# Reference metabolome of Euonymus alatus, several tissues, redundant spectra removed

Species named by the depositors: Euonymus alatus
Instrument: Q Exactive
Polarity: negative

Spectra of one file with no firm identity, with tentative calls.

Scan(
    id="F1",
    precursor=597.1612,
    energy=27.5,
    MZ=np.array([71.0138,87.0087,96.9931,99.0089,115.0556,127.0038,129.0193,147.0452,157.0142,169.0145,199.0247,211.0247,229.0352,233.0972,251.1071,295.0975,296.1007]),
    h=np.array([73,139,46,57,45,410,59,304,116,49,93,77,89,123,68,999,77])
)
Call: Fragments with one fitting formula: 127.0038 C5H3O4-, 99.0089 C4H3O3-, 87.0087 C3H3O3-, 71.0138 C3H3O2-.

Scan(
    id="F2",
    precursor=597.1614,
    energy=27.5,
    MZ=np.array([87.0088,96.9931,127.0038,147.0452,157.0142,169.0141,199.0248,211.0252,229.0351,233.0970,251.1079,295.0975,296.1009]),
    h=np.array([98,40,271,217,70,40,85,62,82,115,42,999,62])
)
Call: Fragments with one fitting formula: 127.0038 C5H3O4-, 87.0088 C3H3O3-.

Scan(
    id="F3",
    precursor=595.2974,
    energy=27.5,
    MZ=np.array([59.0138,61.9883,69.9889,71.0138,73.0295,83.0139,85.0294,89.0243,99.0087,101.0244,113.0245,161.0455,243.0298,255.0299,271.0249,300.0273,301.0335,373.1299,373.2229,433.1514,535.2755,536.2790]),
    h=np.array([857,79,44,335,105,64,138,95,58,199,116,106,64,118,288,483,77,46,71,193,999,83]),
    ann=["C2H3O2-","","","C3H3O2-","C3H5O2-","C4H3O2-","C4H5O2-","C3H5O3-","C4H3O3-","C4H5O3-","C5H5O3-","C6H9O5-","C13H7O5-","","","C15H8O7-•","","","C19H33O7-","","",""]
)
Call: Best ion formula, uncertain: C27H47O14-. (p = 0.68)

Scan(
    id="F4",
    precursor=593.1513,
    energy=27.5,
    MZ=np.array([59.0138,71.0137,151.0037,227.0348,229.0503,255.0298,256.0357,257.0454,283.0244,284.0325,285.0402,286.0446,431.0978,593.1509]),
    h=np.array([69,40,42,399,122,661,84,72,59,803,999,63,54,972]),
    ann=["C2H3O2-","C3H3O2-","","C13H7O4-","","","","C14H9O5-","","C15H8O6-•","","","","C27H29O15- precursor"]
)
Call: [M-H]- of C27H30O15; a weak lead is kaempferol-3-O-rutinoside, CC1OC(OCC2OC(Oc3c(-c4ccc(O)cc4)oc4cc(O)cc(O)c4c3=O)C(O)C(O)C2O)C(O)C(O)C1O or something close to it. Class: Flavonoids. (p = 0.66).
Structure candidates for C27H30O15 [M-H]-, most likely first: kaempferol-3-O-rutinoside, CC1OC(OCC2OC(Oc3c(-c4ccc(O)cc4)oc4cc(O)cc(O)c4c3=O)C(O)C(O)C2O)C(O)C(O)C1O 0.66; Kaempferol-3-O-glucoside-3''-rhamnoside, CC1OC(OC2C(O)C(CO)OC(Oc3c(-c4ccc(O)cc4)oc4cc(O)cc(O)c4c3=O)C2O)C(O)C(O)C1O 0.03; Kaempferol-7-O-neohesperidoside, CC1OC(OC2C(Oc3c(-c4ccc(O)cc4)oc4cc(O)cc(O)c4c3=O)OC(CO)C(O)C2O)C(O)C(O)C1O 0.03; none of these 0.28

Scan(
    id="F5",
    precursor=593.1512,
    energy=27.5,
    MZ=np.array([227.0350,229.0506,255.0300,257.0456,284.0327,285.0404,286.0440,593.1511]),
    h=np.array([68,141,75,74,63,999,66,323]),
    ann=["C13H7O4-","C13H9O4-","","C14H9O5-","","C15H9O6-","","C27H29O15- precursor"]
)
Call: [M-H]- of C27H30O15; a weak lead is kaempferol-3-O-rutinoside, CC1OC(OCC2OC(Oc3c(-c4ccc(O)cc4)oc4cc(O)cc(O)c4c3=O)C(O)C(O)C2O)C(O)C(O)C1O or something close to it. Class: Flavonoids. (p = 0.64).
Structure candidates for C27H30O15 [M-H]-, most likely first: kaempferol-3-O-rutinoside, CC1OC(OCC2OC(Oc3c(-c4ccc(O)cc4)oc4cc(O)cc(O)c4c3=O)C(O)C(O)C2O)C(O)C(O)C1O 0.64; Kaempferol-3-O-glucoside-3''-rhamnoside, CC1OC(OC2C(O)C(CO)OC(Oc3c(-c4ccc(O)cc4)oc4cc(O)cc(O)c4c3=O)C2O)C(O)C(O)C1O 0.03; Kaempferol-7-O-neohesperidoside, CC1OC(OC2C(Oc3c(-c4ccc(O)cc4)oc4cc(O)cc(O)c4c3=O)OC(CO)C(O)C2O)C(O)C(O)C1O 0.03; none of these 0.30

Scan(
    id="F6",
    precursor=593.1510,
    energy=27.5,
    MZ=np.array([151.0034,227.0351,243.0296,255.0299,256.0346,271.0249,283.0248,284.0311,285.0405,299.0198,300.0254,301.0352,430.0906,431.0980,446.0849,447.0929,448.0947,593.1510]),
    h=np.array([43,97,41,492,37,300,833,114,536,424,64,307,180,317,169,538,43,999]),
    ann=["","C13H7O4-","C13H7O5-","","","","","","C15H9O6-","","","C15H9O7-","C21H18O10-•","","","C21H19O11- (loss of C6H10O4)","","C27H29O15- precursor"]
)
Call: Likely Kaempferol-3-O-glucoside-7-O-rhamnoside, CC1OC(Oc2cc(O)c3c(=O)c(OC4OC(CO)C(O)C(O)C4O)c(-c4ccc(O)cc4)oc3c2)C(O)C(O)C1O or a close isomer (C27H30O15, [M-H]-). Class: Flavonoids. (p = 0.83).
Structure candidates for C27H30O15 [M-H]-, most likely first: kaempferol 3-O-rhamnoside-7-O-glucoside, CC1OC(Oc2c(-c3ccc(O)cc3)oc3cc(OC4OC(CO)C(O)C(O)C4O)cc(O)c3c2=O)C(O)C(O)C1O 0.20; Kaempferol-3-O-glucoside-7-O-rhamnoside, CC1OC(Oc2cc(O)c3c(=O)c(OC4OC(CO)C(O)C(O)C4O)c(-c4ccc(O)cc4)oc3c2)C(O)C(O)C1O 0.07; none of these 0.73

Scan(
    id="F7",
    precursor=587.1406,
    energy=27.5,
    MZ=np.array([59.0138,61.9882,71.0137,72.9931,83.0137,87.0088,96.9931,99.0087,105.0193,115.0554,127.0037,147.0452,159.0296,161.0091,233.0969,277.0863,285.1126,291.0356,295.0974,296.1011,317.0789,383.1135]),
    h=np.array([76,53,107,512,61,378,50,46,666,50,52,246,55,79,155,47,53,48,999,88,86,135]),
    ann=["C2H3O2-","","C3H3O2-","C2HO3-","C4H3O2-","C3H3O3-","C4HO3-","C4H3O3-","C3H5O4-","C9H7-","C5H3O4-","C9H7O2-","C6H7O5-","C5H5O6-","","","","C10H11O10-","C18H15O4-","","","C21H19O7-"]
)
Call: Best ion formula, uncertain: C28H27O14-. (p = 0.65)

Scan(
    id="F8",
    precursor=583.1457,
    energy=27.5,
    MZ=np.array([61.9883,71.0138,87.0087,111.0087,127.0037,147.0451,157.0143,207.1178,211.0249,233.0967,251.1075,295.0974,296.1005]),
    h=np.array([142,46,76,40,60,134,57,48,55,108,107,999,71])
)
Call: Fragments with one fitting formula: 127.0037 C5H3O4-, 87.0087 C3H3O3-.

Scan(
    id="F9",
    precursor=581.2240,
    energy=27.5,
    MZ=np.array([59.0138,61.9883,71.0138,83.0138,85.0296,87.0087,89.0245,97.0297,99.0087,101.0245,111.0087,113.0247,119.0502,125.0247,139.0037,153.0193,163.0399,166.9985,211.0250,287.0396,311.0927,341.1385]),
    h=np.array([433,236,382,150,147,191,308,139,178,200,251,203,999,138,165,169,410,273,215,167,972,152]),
    ann=["C2H3O2-","","C3H3O2-","C4H3O2-","C4H5O2-","C3H3O3-","C3H5O3-","C5H5O2-","C4H3O3-","C4H5O3-","C5H3O3-","C5H5O3-","C8H7O-","C6H5O3-","","C7H5O4-","C9H7O3-","","C9H7O6-","","C18H15O5-",""]
)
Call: Best ion formula, uncertain: C28H37O13-. (p = 0.90)

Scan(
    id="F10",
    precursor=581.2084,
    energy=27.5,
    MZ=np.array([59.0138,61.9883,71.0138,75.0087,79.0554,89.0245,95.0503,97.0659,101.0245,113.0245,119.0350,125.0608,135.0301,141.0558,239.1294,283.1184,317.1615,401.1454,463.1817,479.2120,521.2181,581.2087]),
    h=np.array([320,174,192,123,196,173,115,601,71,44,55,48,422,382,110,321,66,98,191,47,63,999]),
    ann=["C2H3O2-","","C3H3O2-","C2H3O3-","C6H7-","C3H5O3-","C6H7O-","C6H9O-","C4H5O3-","C5H5O3-","C4H7O4-","C7H9O2-","C4H7O5-","C7H9O3-","C13H19O4-","","C15H25O7-","C18H25O10- (loss of C6H12O6)","C20H31O12- (loss of C4H6O4)","","","C24H37O16- precursor"]
)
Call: Best ion formula, uncertain: C24H37O16-. (p = 0.78)

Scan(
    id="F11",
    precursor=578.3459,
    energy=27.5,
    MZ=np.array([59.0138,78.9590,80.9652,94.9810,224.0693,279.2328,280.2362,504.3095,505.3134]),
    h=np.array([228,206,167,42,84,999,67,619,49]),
    ann=["C2H3O2-","O3P-","","","C7H15NO5P-","C18H31O2-","","C25H47NO7P- (loss of C3H6O2)",""]
)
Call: Probably LPC 18:2, C26H50NO7P, as [M+CH3COO]-. (p = 0.88)

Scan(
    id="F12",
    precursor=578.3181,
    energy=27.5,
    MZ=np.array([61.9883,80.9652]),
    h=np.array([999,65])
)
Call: Candidate ion formulas, none certain: C31H48NO7S- 0.19.

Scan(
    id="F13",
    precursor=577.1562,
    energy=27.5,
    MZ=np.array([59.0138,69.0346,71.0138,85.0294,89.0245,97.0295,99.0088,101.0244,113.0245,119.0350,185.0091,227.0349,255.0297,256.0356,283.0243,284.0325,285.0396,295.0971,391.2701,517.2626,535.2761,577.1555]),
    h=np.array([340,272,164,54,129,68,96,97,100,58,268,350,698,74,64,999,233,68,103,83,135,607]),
    ann=["C2H3O2-","C4H5O-","C3H3O2-","C4H5O2-","C3H5O3-","C5H5O2-","C4H3O3-","C4H5O3-","C5H5O3-","C4H7O4-","C7H5O6-","C13H7O4-","","","","C15H8O6-•","","","","","","C27H29O14- precursor"]
)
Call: [M-H]- of C27H30O14; a weak lead is CC1OC(OC2C(Oc3c(-c4ccc(O)cc4)oc4cc(O)cc(O)c4c3=O)OC(C)C(O)C2O)C(O)C(O)C1O or something close to it. Class: Flavonoids. (p = 0.52).
Structure candidates for C27H30O14 [M-H]-, most likely first: CC1OC(OC2C(Oc3c(-c4ccc(O)cc4)oc4cc(O)cc(O)c4c3=O)OC(C)C(O)C2O)C(O)C(O)C1O 0.17; none of these 0.83

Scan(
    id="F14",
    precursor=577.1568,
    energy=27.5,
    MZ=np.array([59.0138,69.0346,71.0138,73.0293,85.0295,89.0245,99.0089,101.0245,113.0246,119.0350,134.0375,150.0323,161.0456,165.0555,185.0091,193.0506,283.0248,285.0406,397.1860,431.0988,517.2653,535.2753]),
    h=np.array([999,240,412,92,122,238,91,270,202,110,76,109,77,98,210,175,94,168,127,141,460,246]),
    ann=["C2H3O2-","C4H5O-","C3H3O2-","C3H5O2-","C4H5O2-","C3H5O3-","C4H3O3-","C4H5O3-","C5H5O3-","C4H7O4-","","C8H6O3-•","C6H9O5-","C9H9O3-","C7H5O6-","C10H9O4-","","C15H9O6-","","C21H19O10- (loss of C6H10O4)","",""]
)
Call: Likely formula C27H30O14 ([M-H]-, ion C27H29O14-). (p = 0.72)

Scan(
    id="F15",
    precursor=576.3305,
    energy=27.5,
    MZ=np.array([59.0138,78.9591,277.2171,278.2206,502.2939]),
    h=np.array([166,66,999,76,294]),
    ann=["C2H3O2-","O3P-","C18H29O2-","","C25H45NO7P- (loss of C3H6O2)"]
)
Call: Likely formula C26H48NO7P ([M+CH3COO]-, ion C28H51NO9P-). Class: Glycerophospholipids. (p = 0.85)

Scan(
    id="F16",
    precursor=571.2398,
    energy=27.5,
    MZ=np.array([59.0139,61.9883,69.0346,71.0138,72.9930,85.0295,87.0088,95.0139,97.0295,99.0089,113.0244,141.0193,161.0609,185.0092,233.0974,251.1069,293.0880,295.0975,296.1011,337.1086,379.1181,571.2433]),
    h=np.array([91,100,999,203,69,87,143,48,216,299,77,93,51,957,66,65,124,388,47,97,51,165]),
    ann=["C2H3O2-","","C4H5O-","C3H3O2-","C2HO3-","C4H5O2-","C3H3O3-","C5H3O2-","C5H5O2-","C4H3O3-","C5H5O3-","C6H5O4-","C10H9O2-","C7H5O6-","C17H13O-","","C11H17O9-","C18H15O4-","","","","C27H39O13- precursor"]
)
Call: Best ion formula, uncertain: C27H39O13-. (p = 0.76)

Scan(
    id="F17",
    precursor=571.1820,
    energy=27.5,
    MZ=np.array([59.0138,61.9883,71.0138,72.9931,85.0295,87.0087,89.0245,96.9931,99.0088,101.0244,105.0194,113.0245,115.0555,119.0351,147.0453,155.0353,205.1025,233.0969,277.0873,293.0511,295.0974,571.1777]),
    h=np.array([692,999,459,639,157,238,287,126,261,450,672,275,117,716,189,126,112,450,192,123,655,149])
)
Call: Fragments with one fitting formula: 115.0555 C9H7-, 113.0245 C5H5O3-, 105.0194 C3H5O4-, 101.0244 C4H5O3-, 99.0088 C4H3O3-, 89.0245 C3H5O3-, 87.0087 C3H3O3-, 85.0295 C4H5O2-, 72.9931 C2HO3-, 71.0138 C3H3O2-, 59.0138 C2H3O2-. Often a marker: 113.0245 (hexuronic acid or hexose fragment), 89.0245 (lactate); isomers are possible.

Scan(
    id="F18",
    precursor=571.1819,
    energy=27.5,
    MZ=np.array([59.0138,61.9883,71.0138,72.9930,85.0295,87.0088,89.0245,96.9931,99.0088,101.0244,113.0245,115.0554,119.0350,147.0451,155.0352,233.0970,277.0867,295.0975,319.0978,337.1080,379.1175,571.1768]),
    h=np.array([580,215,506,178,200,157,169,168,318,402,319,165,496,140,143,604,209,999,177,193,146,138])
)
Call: Fragments with one fitting formula: 115.0554 C9H7-, 113.0245 C5H5O3-, 101.0244 C4H5O3-, 99.0088 C4H3O3-, 89.0245 C3H5O3-, 87.0088 C3H3O3-, 85.0295 C4H5O2-, 72.9930 C2HO3-, 71.0138 C3H3O2-, 59.0138 C2H3O2-. Often a marker: 113.0245 (hexuronic acid or hexose fragment), 89.0245 (lactate); isomers are possible.

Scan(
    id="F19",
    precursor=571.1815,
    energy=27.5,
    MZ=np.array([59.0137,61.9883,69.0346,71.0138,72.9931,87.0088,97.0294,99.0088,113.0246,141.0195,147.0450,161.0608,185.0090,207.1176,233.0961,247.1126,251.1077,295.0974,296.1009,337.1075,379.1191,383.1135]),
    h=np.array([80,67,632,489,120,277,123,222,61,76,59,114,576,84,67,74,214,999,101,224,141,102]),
    ann=["C2H3O2-","","C4H5O-","C3H3O2-","C2HO3-","C3H3O3-","C5H5O2-","C4H3O3-","C5H5O3-","C6H5O4-","C9H7O2-","C10H9O2-","C7H5O6-","C16H15-","","","C17H15O2-","C18H15O4-","","","C22H19O6- (loss of C7H12O6)","C21H19O7- (loss of C8H12O5)"]
)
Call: Likely formula C29H32O12 ([M-H]-, ion C29H31O12-). (p = 0.78)

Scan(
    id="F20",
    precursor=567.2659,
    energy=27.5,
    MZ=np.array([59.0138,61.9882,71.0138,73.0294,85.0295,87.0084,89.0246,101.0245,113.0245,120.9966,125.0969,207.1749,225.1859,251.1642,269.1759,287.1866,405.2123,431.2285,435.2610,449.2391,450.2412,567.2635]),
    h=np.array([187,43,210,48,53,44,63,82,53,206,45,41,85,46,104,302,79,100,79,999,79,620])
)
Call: Fragments with one fitting formula: 113.0245 C5H5O3-, 101.0245 C4H5O3-, 89.0246 C3H5O3-, 85.0295 C4H5O2-, 71.0138 C3H3O2-, 59.0138 C2H3O2-.

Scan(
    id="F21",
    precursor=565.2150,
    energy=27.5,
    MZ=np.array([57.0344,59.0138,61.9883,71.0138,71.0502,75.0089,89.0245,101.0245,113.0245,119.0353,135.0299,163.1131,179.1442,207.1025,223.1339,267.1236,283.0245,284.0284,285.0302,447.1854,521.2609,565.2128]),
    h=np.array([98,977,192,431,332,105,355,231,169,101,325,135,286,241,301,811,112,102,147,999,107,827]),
    ann=["C3H5O-","C2H3O2-","","C3H3O2-","C4H7O-","C2H3O3-","C3H5O3-","C4H5O3-","C5H5O3-","C4H7O4-","C4H7O5-","C11H15O-","C12H19O-","C12H15O3-","C13H19O3-","C14H19O5-","","","","","","C24H37O15- precursor"]
)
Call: Ion formula C24H37O15-; adduct and structure open. (p = 0.97)

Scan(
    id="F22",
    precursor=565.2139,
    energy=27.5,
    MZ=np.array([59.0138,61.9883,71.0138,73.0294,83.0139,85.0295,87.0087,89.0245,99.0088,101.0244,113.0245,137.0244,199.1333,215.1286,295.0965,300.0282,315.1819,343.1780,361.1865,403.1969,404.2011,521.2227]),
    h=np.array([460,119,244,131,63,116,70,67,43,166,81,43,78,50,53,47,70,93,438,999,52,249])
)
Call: Ion formula C24H37O15-; adduct and structure open.
